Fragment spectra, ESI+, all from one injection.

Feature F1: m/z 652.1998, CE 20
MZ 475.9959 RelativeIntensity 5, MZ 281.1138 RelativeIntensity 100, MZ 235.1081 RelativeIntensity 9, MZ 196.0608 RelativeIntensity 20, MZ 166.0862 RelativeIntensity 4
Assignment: Candidate ion formulas, none certain: C28H34N3O15+ 0.12.

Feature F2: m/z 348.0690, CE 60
MZ 178.2142 RelativeIntensity 9, MZ 172.0370 RelativeIntensity 5 assignment C8H7NNaO2+ loss of C6H8O6, MZ 159.0323 RelativeIntensity 6, MZ 141.0221 RelativeIntensity 8, MZ 132.0444 RelativeIntensity 100 assignment C8H6NO+, MZ 121.0284 RelativeIntensity 5 assignment C7H5O2+, MZ 104.0496 RelativeIntensity 17 assignment C7H6N+, MZ 95.0855 RelativeIntensity 5 assignment C7H11+, MZ 95.0488 RelativeIntensity 6 assignment C6H7O+, MZ 91.0542 RelativeIntensity 9 assignment C7H7+, MZ 85.0284 RelativeIntensity 9 assignment C4H5O2+, MZ 81.0697 RelativeIntensity 8 assignment C6H9+, MZ 56.9649 RelativeIntensity 14
Assignment: Likely formula C14H15NO8 ([M+Na]+, ion C14H15NNaO8+).

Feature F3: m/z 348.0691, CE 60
MZ 208.0278 RelativeIntensity 10, MZ 194.0121 RelativeIntensity 12, MZ 190.0172 RelativeIntensity 6, MZ 176.0013 RelativeIntensity 6, MZ 159.0325 RelativeIntensity 6, MZ 141.0221 RelativeIntensity 11, MZ 132.0444 RelativeIntensity 100 assignment C8H6NO+, MZ 121.0282 RelativeIntensity 10 assignment C7H5O2+, MZ 104.0494 RelativeIntensity 12 assignment C7H6N+, MZ 91.0541 RelativeIntensity 7 assignment C7H7+, MZ 85.0283 RelativeIntensity 10 assignment C4H5O2+, MZ 81.0698 RelativeIntensity 7 assignment C6H9+, MZ 79.0541 RelativeIntensity 6 assignment C6H7+, MZ 56.9647 RelativeIntensity 12
Assignment: Likely formula C14H15NO8 ([M+Na]+, ion C14H15NNaO8+).

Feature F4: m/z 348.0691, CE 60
MZ 208.0278 RelativeIntensity 10, MZ 194.9738 RelativeIntensity 5, MZ 194.0121 RelativeIntensity 12, MZ 181.0647 RelativeIntensity 6 assignment C13H9O+ loss of CH6NNaO7, MZ 178.2288 RelativeIntensity 9, MZ 176.0013 RelativeIntensity 7, MZ 141.0222 RelativeIntensity 10, MZ 132.0445 RelativeIntensity 100 assignment C8H6NO+, MZ 121.0282 RelativeIntensity 8 assignment C7H5O2+, MZ 114.0660 RelativeIntensity 6, MZ 104.0497 RelativeIntensity 14 assignment C7H6N+, MZ 97.0284 RelativeIntensity 5 assignment C5H5O2+, MZ 85.0283 RelativeIntensity 6 assignment C4H5O2+, MZ 56.9649 RelativeIntensity 17
Assignment: Likely formula C14H15NO8 ([M+Na]+, ion C14H15NNaO8+).

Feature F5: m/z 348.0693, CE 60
MZ 142.1228 RelativeIntensity 13, MZ 132.0445 RelativeIntensity 100 assignment C8H6NO+, MZ 124.1121 RelativeIntensity 9, MZ 121.0282 RelativeIntensity 6 assignment C7H5O2+, MZ 114.0661 RelativeIntensity 6, MZ 105.0697 RelativeIntensity 6 assignment C8H9+, MZ 104.0496 RelativeIntensity 17 assignment C7H6N+, MZ 97.1011 RelativeIntensity 12, MZ 91.0542 RelativeIntensity 7 assignment C7H7+, MZ 85.0283 RelativeIntensity 6 assignment C4H5O2+, MZ 83.0855 RelativeIntensity 8 assignment C6H11+, MZ 81.0697 RelativeIntensity 6 assignment C6H9+, MZ 56.9647 RelativeIntensity 11, MZ 55.0543 RelativeIntensity 14 assignment C4H7+
Assignment: Likely formula C14H15NO8 ([M+Na]+, ion C14H15NNaO8+).

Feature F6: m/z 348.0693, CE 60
MZ 159.0329 RelativeIntensity 5, MZ 142.1229 RelativeIntensity 10, MZ 132.0445 RelativeIntensity 100 assignment C8H6NO+, MZ 124.1123 RelativeIntensity 11, MZ 105.0698 RelativeIntensity 4 assignment C8H9+, MZ 104.0497 RelativeIntensity 13 assignment C7H6N+, MZ 97.1013 RelativeIntensity 10, MZ 91.0542 RelativeIntensity 5 assignment C7H7+, MZ 85.0284 RelativeIntensity 8 assignment C4H5O2+, MZ 83.0856 RelativeIntensity 7 assignment C6H11+, MZ 81.0699 RelativeIntensity 5 assignment C6H9+, MZ 79.0542 RelativeIntensity 5 assignment C6H7+, MZ 56.9648 RelativeIntensity 9, MZ 55.0542 RelativeIntensity 7 assignment C4H7+
Assignment: Likely formula C14H15NO8 ([M+Na]+, ion C14H15NNaO8+).

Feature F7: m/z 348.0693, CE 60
MZ 194.0122 RelativeIntensity 10, MZ 178.2282 RelativeIntensity 8, MZ 159.0329 RelativeIntensity 7, MZ 145.1010 RelativeIntensity 9 assignment C11H13+, MZ 141.0222 RelativeIntensity 9, MZ 133.0647 RelativeIntensity 8 assignment C9H9O+, MZ 132.0446 RelativeIntensity 100 assignment C8H6NO+, MZ 131.0856 RelativeIntensity 12 assignment C10H11+, MZ 107.0855 RelativeIntensity 7 assignment C8H11+, MZ 105.0701 RelativeIntensity 19 assignment C8H9+, MZ 104.0495 RelativeIntensity 15 assignment C7H6N+, MZ 93.0697 RelativeIntensity 5 assignment C7H9+, MZ 85.0284 RelativeIntensity 6 assignment C4H5O2+, MZ 56.9650 RelativeIntensity 14
Assignment: Likely formula C14H15NO8 ([M+Na]+, ion C14H15NNaO8+). A better scan would help confirm this.

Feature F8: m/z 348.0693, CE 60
MZ 194.0129 RelativeIntensity 8, MZ 159.0330 RelativeIntensity 6, MZ 142.0257 RelativeIntensity 5, MZ 141.0225 RelativeIntensity 10, MZ 132.0446 RelativeIntensity 100 assignment C8H6NO+, MZ 131.0854 RelativeIntensity 5 assignment C10H11+, MZ 105.0699 RelativeIntensity 8 assignment C8H9+, MZ 104.0497 RelativeIntensity 13 assignment C7H6N+, MZ 91.0542 RelativeIntensity 6 assignment C7H7+, MZ 56.9650 RelativeIntensity 14
Assignment: Likely formula C14H15NO8 ([M+Na]+, ion C14H15NNaO8+).

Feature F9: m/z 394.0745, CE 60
MZ 322.2528 RelativeIntensity 9, MZ 218.0810 RelativeIntensity 10 assignment C12H12NO3+ loss of C3H5NaO7, MZ 200.9177 RelativeIntensity 5, MZ 199.9215 RelativeIntensity 4, MZ 178.0344 RelativeIntensity 4 assignment C5H8NO6+, MZ 143.0101 RelativeIntensity 11 assignment C7H4NaO2+, MZ 141.0220 RelativeIntensity 8, MZ 134.0964 RelativeIntensity 100 assignment C9H12N+, MZ 121.0283 RelativeIntensity 7 assignment C7H5O2+, MZ 85.0285 RelativeIntensity 15 assignment C4H5O2+, MZ 84.0809 RelativeIntensity 16 assignment C5H10N+, MZ 73.0283 RelativeIntensity 6 assignment C3H5O2+, MZ 70.0651 RelativeIntensity 6 assignment C4H8N+, MZ 56.0495 RelativeIntensity 6 assignment C3H6N+
Assignment: Likely formula C15H17NO10 ([M+Na]+, ion C15H17NNaO10+). A better scan would help confirm this.
Chance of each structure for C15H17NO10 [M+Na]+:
O=C(O)CNC(=O)c1ccccc1OC1OC(C(=O)O)C(O)C(O)C1O: 0.14
salicyluric beta-glucuronide, O=C(CNC(=O)c1ccccc1O)OC1OC(C(=O)O)C(O)C(O)C1O: 0.05
not listed: 0.81

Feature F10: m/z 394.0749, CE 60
MZ 322.2525 RelativeIntensity 7, MZ 218.1541 RelativeIntensity 7, MZ 218.1180 RelativeIntensity 33, MZ 218.0812 RelativeIntensity 91 assignment C12H12NO3+ loss of C3H5NaO7, MZ 200.0711 RelativeIntensity 8 assignment C12H10NO2+ loss of C3H7NaO8, MZ 190.0859 RelativeIntensity 12 assignment C11H12NO2+, MZ 178.2253 RelativeIntensity 17, MZ 143.0102 RelativeIntensity 13 assignment C7H4NaO2+, MZ 134.0965 RelativeIntensity 100 assignment C9H12N+, MZ 121.0284 RelativeIntensity 11 assignment C7H5O2+, MZ 85.0285 RelativeIntensity 21 assignment C4H5O2+, MZ 73.0284 RelativeIntensity 14 assignment C3H5O2+, MZ 70.0652 RelativeIntensity 7 assignment C4H8N+, MZ 56.0494 RelativeIntensity 15 assignment C3H6N+
Assignment: Likely formula C15H17NO10 ([M+Na]+, ion C15H17NNaO10+).
Chance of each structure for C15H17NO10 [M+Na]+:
O=C(O)CNC(=O)c1ccccc1OC1OC(C(=O)O)C(O)C(O)C1O: 0.10
not listed: 0.90

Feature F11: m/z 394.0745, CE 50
MZ 218.0809 RelativeIntensity 43 assignment C12H12NO3+ loss of C3H5NaO7, MZ 218.0425 RelativeIntensity 39 assignment C9H9NNaO4+ loss of C6H8O6, MZ 159.0327 RelativeIntensity 18 assignment C9H5NO2+•, MZ 143.0103 RelativeIntensity 77 assignment C7H4NaO2+, MZ 134.0964 RelativeIntensity 100 assignment C9H12N+, MZ 126.0909 RelativeIntensity 14 assignment C7H12NO+, MZ 121.0282 RelativeIntensity 17 assignment C7H5O2+, MZ 113.0233 RelativeIntensity 13 assignment C5H5O3+, MZ 98.0211 RelativeIntensity 23 assignment C2H5NNaO2+, MZ 85.0283 RelativeIntensity 24 assignment C4H5O2+, MZ 84.0806 RelativeIntensity 22 assignment C5H10N+, MZ 73.0283 RelativeIntensity 17 assignment C3H5O2+, MZ 70.0651 RelativeIntensity 14 assignment C4H8N+, MZ 56.0494 RelativeIntensity 19 assignment C3H6N+
Assignment: Likely formula C15H17NO10 ([M+Na]+, ion C15H17NNaO10+). A better scan would help confirm this.
Chance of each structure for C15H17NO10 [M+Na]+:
O=C(O)CNC(=O)c1ccccc1OC1OC(C(=O)O)C(O)C(O)C1O: 0.14
salicyluric beta-glucuronide, O=C(CNC(=O)c1ccccc1O)OC1OC(C(=O)O)C(O)C(O)C1O: 0.05
not listed: 0.81

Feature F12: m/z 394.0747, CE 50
MZ 236.0400 RelativeIntensity 8 assignment C7H10NO8+ loss of C8H7NaO2, MZ 218.1176 RelativeIntensity 33, MZ 218.0813 RelativeIntensity 100 assignment C12H12NO3+ loss of C3H5NaO7, MZ 218.0424 RelativeIntensity 18 assignment C9H9NNaO4+ loss of C6H8O6, MZ 190.0862 RelativeIntensity 6 assignment C11H12NO2+, MZ 178.2252 RelativeIntensity 9, MZ 166.0530 RelativeIntensity 7, MZ 143.0104 RelativeIntensity 49 assignment C7H4NaO2+, MZ 134.0966 RelativeIntensity 41 assignment C9H12N+, MZ 121.0284 RelativeIntensity 7 assignment C7H5O2+, MZ 98.0213 RelativeIntensity 9 assignment C2H5NNaO2+, MZ 85.0283 RelativeIntensity 14 assignment C4H5O2+, MZ 73.0284 RelativeIntensity 8 assignment C3H5O2+, MZ 56.0495 RelativeIntensity 12 assignment C3H6N+
Assignment: Likely formula C15H17NO10 ([M+Na]+, ion C15H17NNaO10+).
Chance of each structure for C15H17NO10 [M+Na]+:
O=C(O)CNC(=O)c1ccccc1OC1OC(C(=O)O)C(O)C(O)C1O: 0.10
not listed: 0.90

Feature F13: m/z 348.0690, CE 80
MZ 194.0121 RelativeIntensity 6, MZ 190.9342 RelativeIntensity 7, MZ 132.0812 RelativeIntensity 5 assignment C9H10N+, MZ 132.0444 RelativeIntensity 100 assignment C8H6NO+, MZ 105.0698 RelativeIntensity 8 assignment C8H9+, MZ 105.0444 RelativeIntensity 9, MZ 104.0495 RelativeIntensity 71 assignment C7H6N+, MZ 95.0492 RelativeIntensity 26 assignment C6H7O+, MZ 91.0541 RelativeIntensity 13 assignment C7H7+, MZ 85.0284 RelativeIntensity 7 assignment C4H5O2+, MZ 79.0542 RelativeIntensity 8 assignment C6H7+, MZ 69.9502 RelativeIntensity 6, MZ 57.9347 RelativeIntensity 6, MZ 56.9649 RelativeIntensity 31
Assignment: Likely formula C14H15NO8 ([M+Na]+, ion C14H15NNaO8+).

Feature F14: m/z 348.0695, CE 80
MZ 208.9447 RelativeIntensity 7, MZ 132.0446 RelativeIntensity 100 assignment C8H6NO+, MZ 105.0447 RelativeIntensity 8, MZ 104.0497 RelativeIntensity 72 assignment C7H6N+, MZ 95.0494 RelativeIntensity 26 assignment C6H7O+, MZ 91.0542 RelativeIntensity 12 assignment C7H7+, MZ 85.0283 RelativeIntensity 9 assignment C4H5O2+, MZ 81.0699 RelativeIntensity 6 assignment C6H9+, MZ 79.0542 RelativeIntensity 6 assignment C6H7+, MZ 70.0652 RelativeIntensity 5 assignment C4H8N+, MZ 65.0387 RelativeIntensity 5 assignment C5H5+, MZ 56.9650 RelativeIntensity 26, MZ 55.0544 RelativeIntensity 20 assignment C4H7+, MZ 55.0178 RelativeIntensity 6 assignment C3H3O+
Assignment: Likely formula C14H15NO8 ([M+Na]+, ion C14H15NNaO8+).

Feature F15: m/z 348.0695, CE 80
MZ 178.2260 RelativeIntensity 15, MZ 132.0446 RelativeIntensity 100 assignment C8H6NO+, MZ 105.0699 RelativeIntensity 8 assignment C8H9+, MZ 104.0497 RelativeIntensity 69 assignment C7H6N+, MZ 95.0493 RelativeIntensity 22 assignment C6H7O+, MZ 91.0541 RelativeIntensity 15 assignment C7H7+, MZ 85.0284 RelativeIntensity 6 assignment C4H5O2+, MZ 81.0699 RelativeIntensity 5 assignment C6H9+, MZ 79.0542 RelativeIntensity 13 assignment C6H7+, MZ 67.0542 RelativeIntensity 6 assignment C5H7+, MZ 65.0386 RelativeIntensity 7 assignment C5H5+, MZ 56.9649 RelativeIntensity 31, MZ 55.0544 RelativeIntensity 17 assignment C4H7+, MZ 53.0387 RelativeIntensity 5 assignment C4H5+
Assignment: Likely formula C14H15NO8 ([M+Na]+, ion C14H15NNaO8+).

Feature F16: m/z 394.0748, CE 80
MZ 218.0813 RelativeIntensity 27 assignment C12H12NO3+ loss of C3H5NaO7, MZ 190.0861 RelativeIntensity 13 assignment C11H12NO2+, MZ 178.2250 RelativeIntensity 12, MZ 172.0754 RelativeIntensity 11 assignment C11H10NO+, MZ 162.0910 RelativeIntensity 9 assignment C10H12NO+, MZ 146.0599 RelativeIntensity 13 assignment C9H8NO+, MZ 134.0965 RelativeIntensity 100 assignment C9H12N+, MZ 106.0654 RelativeIntensity 30 assignment C7H8N+, MZ 91.0542 RelativeIntensity 9 assignment C7H7+, MZ 85.0284 RelativeIntensity 9 assignment C4H5O2+, MZ 74.0237 RelativeIntensity 9 assignment C2H4NO2+, MZ 71.0127 RelativeIntensity 9 assignment C3H3O2+, MZ 56.9648 RelativeIntensity 13, MZ 56.0495 RelativeIntensity 14 assignment C3H6N+
Assignment: Likely formula C15H17NO10 ([M+Na]+, ion C15H17NNaO10+). A better scan would help confirm this.
Chance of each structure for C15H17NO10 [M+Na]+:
O=C(O)CNC(=O)c1ccccc1OC1OC(C(=O)O)C(O)C(O)C1O: 0.14
salicyluric beta-glucuronide, O=C(CNC(=O)c1ccccc1O)OC1OC(C(=O)O)C(O)C(O)C1O: 0.05
not listed: 0.81

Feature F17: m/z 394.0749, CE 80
MZ 181.0343 RelativeIntensity 13 assignment C5H9O7+, MZ 178.0349 RelativeIntensity 23 assignment C5H8NO6+, MZ 134.0965 RelativeIntensity 100 assignment C9H12N+, MZ 121.0285 RelativeIntensity 45 assignment C7H5O2+, MZ 106.0654 RelativeIntensity 29 assignment C7H8N+, MZ 101.0233 RelativeIntensity 11 assignment C4H5O3+, MZ 93.0571 RelativeIntensity 11 assignment C6H7N+•, MZ 85.0286 RelativeIntensity 38 assignment C4H5O2+, MZ 73.0285 RelativeIntensity 36 assignment C3H5O2+, MZ 71.0129 RelativeIntensity 31 assignment C3H3O2+, MZ 65.0386 RelativeIntensity 12 assignment C5H5+, MZ 56.9647 RelativeIntensity 11, MZ 56.0495 RelativeIntensity 20 assignment C3H6N+, MZ 55.0179 RelativeIntensity 10 assignment C3H3O+
Assignment: Likely formula C15H17NO10 ([M+Na]+, ion C15H17NNaO10+). A better scan would help confirm this.
Chance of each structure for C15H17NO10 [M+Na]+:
O=C(O)CNC(=O)c1ccccc1OC1OC(C(=O)O)C(O)C(O)C1O: 0.14
salicyluric beta-glucuronide, O=C(CNC(=O)c1ccccc1O)OC1OC(C(=O)O)C(O)C(O)C1O: 0.05
not listed: 0.81

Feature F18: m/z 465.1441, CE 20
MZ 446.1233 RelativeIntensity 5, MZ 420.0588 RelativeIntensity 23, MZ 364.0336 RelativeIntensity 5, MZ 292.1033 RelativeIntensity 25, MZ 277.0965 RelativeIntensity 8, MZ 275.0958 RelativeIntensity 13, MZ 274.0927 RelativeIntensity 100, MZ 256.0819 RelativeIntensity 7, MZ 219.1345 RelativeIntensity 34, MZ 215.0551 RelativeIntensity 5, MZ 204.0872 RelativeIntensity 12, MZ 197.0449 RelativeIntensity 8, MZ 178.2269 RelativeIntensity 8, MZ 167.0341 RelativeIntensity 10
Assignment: Candidate ion formulas, none certain: C20H25N4O7S+ 0.35.

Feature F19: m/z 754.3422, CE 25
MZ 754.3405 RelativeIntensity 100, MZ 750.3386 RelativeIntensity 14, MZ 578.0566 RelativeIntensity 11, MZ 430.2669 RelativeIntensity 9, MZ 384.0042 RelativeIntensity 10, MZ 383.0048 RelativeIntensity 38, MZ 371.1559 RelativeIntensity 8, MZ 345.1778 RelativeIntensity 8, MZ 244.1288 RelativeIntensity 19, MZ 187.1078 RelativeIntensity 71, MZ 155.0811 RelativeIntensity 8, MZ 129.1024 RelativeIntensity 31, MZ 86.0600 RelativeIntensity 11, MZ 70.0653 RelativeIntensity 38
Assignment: Small ions: 129.1024 C6H13N2O+, 86.0600 C4H8NO+, 70.0653 C4H8N+. Possible markers: 70.0653 (proline immonium).

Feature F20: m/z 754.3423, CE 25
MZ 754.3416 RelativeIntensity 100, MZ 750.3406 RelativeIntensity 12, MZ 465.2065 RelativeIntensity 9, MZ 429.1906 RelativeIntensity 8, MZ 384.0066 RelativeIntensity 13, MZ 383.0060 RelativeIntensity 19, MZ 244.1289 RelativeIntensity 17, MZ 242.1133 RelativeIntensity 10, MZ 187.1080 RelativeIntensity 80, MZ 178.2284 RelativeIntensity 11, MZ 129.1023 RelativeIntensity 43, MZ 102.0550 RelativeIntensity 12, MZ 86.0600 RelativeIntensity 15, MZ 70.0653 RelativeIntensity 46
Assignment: Small ions: 129.1023 C6H13N2O+, 102.0550 C4H8NO2+, 86.0600 C4H8NO+, 70.0653 C4H8N+. Possible markers: 70.0653 (proline immonium).

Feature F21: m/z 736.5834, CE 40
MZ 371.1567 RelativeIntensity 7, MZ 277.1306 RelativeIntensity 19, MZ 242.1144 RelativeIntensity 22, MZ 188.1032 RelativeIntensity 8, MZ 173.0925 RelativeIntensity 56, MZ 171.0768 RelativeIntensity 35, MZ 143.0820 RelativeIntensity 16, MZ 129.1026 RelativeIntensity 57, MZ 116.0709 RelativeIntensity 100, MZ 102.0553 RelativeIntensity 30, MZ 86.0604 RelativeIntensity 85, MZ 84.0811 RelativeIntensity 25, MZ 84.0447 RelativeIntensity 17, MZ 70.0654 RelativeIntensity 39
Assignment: Small ions: 173.0925 C7H13N2O3+, 171.0768 C7H11N2O3+, 143.0820 C6H11N2O2+, 129.1026 C6H13N2O+, 116.0709 C5H10NO2+, 102.0553 C4H8NO2+, 86.0604 C4H8NO+, 84.0811 C5H10N+, 84.0447 C4H6NO+, 70.0654 C4H8N+. Possible markers: 84.0811 (lysine or pipecolate immonium), 84.0447 (glutamate or glutamine fragment), 70.0654 (proline immonium).

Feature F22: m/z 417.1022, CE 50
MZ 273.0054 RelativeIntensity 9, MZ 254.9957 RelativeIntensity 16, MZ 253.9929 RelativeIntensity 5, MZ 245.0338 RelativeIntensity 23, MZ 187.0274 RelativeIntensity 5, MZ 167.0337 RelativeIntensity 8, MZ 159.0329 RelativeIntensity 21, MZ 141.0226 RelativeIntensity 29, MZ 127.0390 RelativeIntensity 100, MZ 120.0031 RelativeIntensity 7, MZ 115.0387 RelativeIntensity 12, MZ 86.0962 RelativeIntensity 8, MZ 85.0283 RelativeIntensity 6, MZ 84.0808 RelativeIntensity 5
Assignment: Small ions: 127.0390 C6H7O3+, 115.0387 C5H7O3+, 86.0962 C5H12N+, 85.0283 C4H5O2+, 84.0808 C5H10N+.

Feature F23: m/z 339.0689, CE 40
MZ 199.0453 RelativeIntensity 9 assignment C5H11O8+ loss of C8H5NaO, MZ 180.1130 RelativeIntensity 7, MZ 163.0867 RelativeIntensity 53, MZ 163.0585 RelativeIntensity 22, MZ 163.0367 RelativeIntensity 100 assignment C7H8NaO3+ loss of C6H8O6, MZ 162.0551 RelativeIntensity 20, MZ 145.0283 RelativeIntensity 5 assignment C9H5O2+ loss of C4H11NaO7, MZ 141.0547 RelativeIntensity 4 assignment C7H9O3+ loss of C6H7NaO6, MZ 136.0757 RelativeIntensity 5, MZ 134.0964 RelativeIntensity 4, MZ 121.0476 RelativeIntensity 8, MZ 121.0282 RelativeIntensity 5 assignment C7H5O2+, MZ 120.0442 RelativeIntensity 9, MZ 85.0283 RelativeIntensity 5 assignment C4H5O2+
Assignment: Likely formula C13H16O9 ([M+Na]+, ion C13H16NaO9+). A better scan would help confirm this.

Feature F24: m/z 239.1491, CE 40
MZ 221.1284 RelativeIntensity 5, MZ 215.9829 RelativeIntensity 7, MZ 193.0973 RelativeIntensity 5, MZ 178.2257 RelativeIntensity 4, MZ 175.0865 RelativeIntensity 9, MZ 149.0712 RelativeIntensity 16, MZ 147.0915 RelativeIntensity 7, MZ 89.0599 RelativeIntensity 100 assignment C4H9O2+ loss of C6H14O4, MZ 87.0441 RelativeIntensity 4 assignment C4H7O2+ loss of C6H16O4, MZ 81.0699 RelativeIntensity 4 assignment C6H9+ loss of C4H14O6, MZ 56.9648 RelativeIntensity 5
Assignment: Tentatively pentaethylene glycol, OCCOCCOCCOCCOCCO or a related isomer (C10H22O6, [M+H]+).
Chance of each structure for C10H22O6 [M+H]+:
pentaethylene glycol, OCCOCCOCCOCCOCCO: 0.43
not listed: 0.57

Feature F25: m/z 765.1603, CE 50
MZ 356.0618 RelativeIntensity 11 assignment C14H14NO10+, MZ 338.0511 RelativeIntensity 19 assignment C14H12NO9+, MZ 312.0717 RelativeIntensity 33 assignment C13H14NO8+, MZ 299.0400 RelativeIntensity 14 assignment C12H11O9+, MZ 294.0611 RelativeIntensity 24 assignment C13H12NO7+, MZ 293.0612 RelativeIntensity 14 assignment C9H13N2O9+, MZ 275.0510 RelativeIntensity 11 assignment C9H11N2O8+, MZ 254.0513 RelativeIntensity 9 assignment C7H12NO9+, MZ 249.0726 RelativeIntensity 21 assignment C8H13N2O7+, MZ 236.0403 RelativeIntensity 43 assignment C7H10NO8+, MZ 218.0424 RelativeIntensity 100 assignment C9H9NNaO4+, MZ 210.0606 RelativeIntensity 10 assignment C6H12NO7+, MZ 143.0105 RelativeIntensity 43 assignment C7H4NaO2+, MZ 121.0282 RelativeIntensity 19 assignment C7H5O2+
Assignment: Likely formula C15H17NO10 ([2M+Na]+, ion C30H34N2NaO20+). Another ion of the same compound would help confirm this.

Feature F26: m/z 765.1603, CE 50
MZ 338.0512 RelativeIntensity 20 assignment C14H12NO9+, MZ 312.0717 RelativeIntensity 28 assignment C13H14NO8+, MZ 299.0402 RelativeIntensity 13 assignment C12H11O9+, MZ 294.0611 RelativeIntensity 25 assignment C13H12NO7+, MZ 293.0615 RelativeIntensity 9 assignment C9H13N2O9+, MZ 254.0513 RelativeIntensity 10 assignment C7H12NO9+, MZ 252.0179 RelativeIntensity 17, MZ 249.0719 RelativeIntensity 18 assignment C8H13N2O7+, MZ 236.0402 RelativeIntensity 29 assignment C7H10NO8+, MZ 234.0071 RelativeIntensity 10, MZ 218.0424 RelativeIntensity 100 assignment C9H9NNaO4+, MZ 208.0277 RelativeIntensity 10, MZ 143.0104 RelativeIntensity 32 assignment C7H4NaO2+, MZ 121.0284 RelativeIntensity 20 assignment C7H5O2+
Assignment: Likely formula C15H17NO10 ([2M+Na]+, ion C30H34N2NaO20+). Another ion of the same compound would help confirm this.

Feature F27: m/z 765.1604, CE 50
MZ 338.0513 RelativeIntensity 20 assignment C14H12NO9+, MZ 312.0719 RelativeIntensity 27 assignment C13H14NO8+, MZ 299.0396 RelativeIntensity 11 assignment C12H11O9+, MZ 294.0617 RelativeIntensity 20 assignment C13H12NO7+, MZ 293.0617 RelativeIntensity 13 assignment C9H13N2O9+, MZ 275.0514 RelativeIntensity 12 assignment C9H11N2O8+, MZ 254.0513 RelativeIntensity 11 assignment C7H12NO9+, MZ 249.0721 RelativeIntensity 23 assignment C8H13N2O7+, MZ 236.0406 RelativeIntensity 29 assignment C7H10NO8+, MZ 218.0424 RelativeIntensity 100 assignment C9H9NNaO4+, MZ 210.0611 RelativeIntensity 10 assignment C6H12NO7+, MZ 178.2255 RelativeIntensity 6, MZ 143.0104 RelativeIntensity 33 assignment C7H4NaO2+, MZ 121.0282 RelativeIntensity 10 assignment C7H5O2+
Assignment: Likely formula C15H17NO10 ([2M+Na]+, ion C30H34N2NaO20+). Another ion of the same compound would help confirm this.

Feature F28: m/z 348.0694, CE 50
MZ 208.0283 RelativeIntensity 12, MZ 194.0127 RelativeIntensity 14, MZ 172.0369 RelativeIntensity 36 assignment C8H7NNaO2+ loss of C6H8O6, MZ 145.1011 RelativeIntensity 19 assignment C11H13+, MZ 142.0256 RelativeIntensity 7 assignment C7H5NNaO+, MZ 141.0225 RelativeIntensity 13, MZ 133.0647 RelativeIntensity 11 assignment C9H9O+, MZ 132.0446 RelativeIntensity 100 assignment C8H6NO+, MZ 131.0856 RelativeIntensity 15 assignment C10H11+, MZ 121.0283 RelativeIntensity 8 assignment C7H5O2+, MZ 114.0662 RelativeIntensity 9, MZ 105.0698 RelativeIntensity 11 assignment C8H9+, MZ 85.0285 RelativeIntensity 7 assignment C4H5O2+, MZ 56.9648 RelativeIntensity 8
Assignment: Likely formula C14H15NO8 ([M+Na]+, ion C14H15NNaO8+). A better scan would help confirm this.

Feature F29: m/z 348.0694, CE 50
MZ 208.0282 RelativeIntensity 13, MZ 194.9738 RelativeIntensity 7, MZ 194.0123 RelativeIntensity 16, MZ 176.0022 RelativeIntensity 6, MZ 172.0369 RelativeIntensity 46 assignment C8H7NNaO2+ loss of C6H8O6, MZ 159.0325 RelativeIntensity 7, MZ 142.1225 RelativeIntensity 8, MZ 141.0220 RelativeIntensity 9, MZ 132.0445 RelativeIntensity 100 assignment C8H6NO+, MZ 121.0284 RelativeIntensity 8 assignment C7H5O2+, MZ 107.0855 RelativeIntensity 6 assignment C8H11+, MZ 97.0284 RelativeIntensity 14 assignment C5H5O2+, MZ 85.0285 RelativeIntensity 15 assignment C4H5O2+, MZ 56.9648 RelativeIntensity 7
Assignment: Likely formula C14H15NO8 ([M+Na]+, ion C14H15NNaO8+). A better scan would help confirm this.

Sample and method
Study organism: Homo sapiens
Study: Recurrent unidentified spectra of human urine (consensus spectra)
